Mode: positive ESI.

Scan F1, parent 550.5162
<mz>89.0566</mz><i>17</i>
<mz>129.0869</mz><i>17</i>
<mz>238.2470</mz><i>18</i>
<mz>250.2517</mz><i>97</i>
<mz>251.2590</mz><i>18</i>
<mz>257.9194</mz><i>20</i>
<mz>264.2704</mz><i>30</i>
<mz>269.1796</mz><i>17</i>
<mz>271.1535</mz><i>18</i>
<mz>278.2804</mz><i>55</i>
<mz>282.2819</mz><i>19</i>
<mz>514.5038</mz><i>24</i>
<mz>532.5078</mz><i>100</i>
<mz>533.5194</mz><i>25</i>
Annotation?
Probably Cer 35:2;O2, C35H67NO3, as [M+H]+. tR 584 s.

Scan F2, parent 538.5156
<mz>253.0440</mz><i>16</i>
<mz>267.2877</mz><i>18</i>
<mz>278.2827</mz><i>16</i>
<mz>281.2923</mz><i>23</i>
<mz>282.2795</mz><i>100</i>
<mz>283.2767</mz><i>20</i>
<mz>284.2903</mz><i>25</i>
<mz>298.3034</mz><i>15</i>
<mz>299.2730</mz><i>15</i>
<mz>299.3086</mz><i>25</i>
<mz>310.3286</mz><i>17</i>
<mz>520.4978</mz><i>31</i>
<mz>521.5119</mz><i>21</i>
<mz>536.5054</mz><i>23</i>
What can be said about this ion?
The ion is C34H68NO3+. This scan alone may not settle the call. tR 585 s.

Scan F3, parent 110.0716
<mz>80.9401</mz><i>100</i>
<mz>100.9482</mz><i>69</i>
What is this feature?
The ion is C5H8N3+. This scan alone may not settle the call. tR 589 s.

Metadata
Sample origin: Homo sapiens
MS platform: maXis
Preparation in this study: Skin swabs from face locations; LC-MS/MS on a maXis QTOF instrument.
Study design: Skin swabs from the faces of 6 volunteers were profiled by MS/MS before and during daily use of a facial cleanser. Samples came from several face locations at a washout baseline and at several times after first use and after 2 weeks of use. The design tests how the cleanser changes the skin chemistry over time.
Sample metadata: material: facial skin swab; treatment: Colgate facial cleanser; time: day 14, 24 hours after use
Study: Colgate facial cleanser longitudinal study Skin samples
Keywords: Facial cleanser, skin, temporal
MassIVE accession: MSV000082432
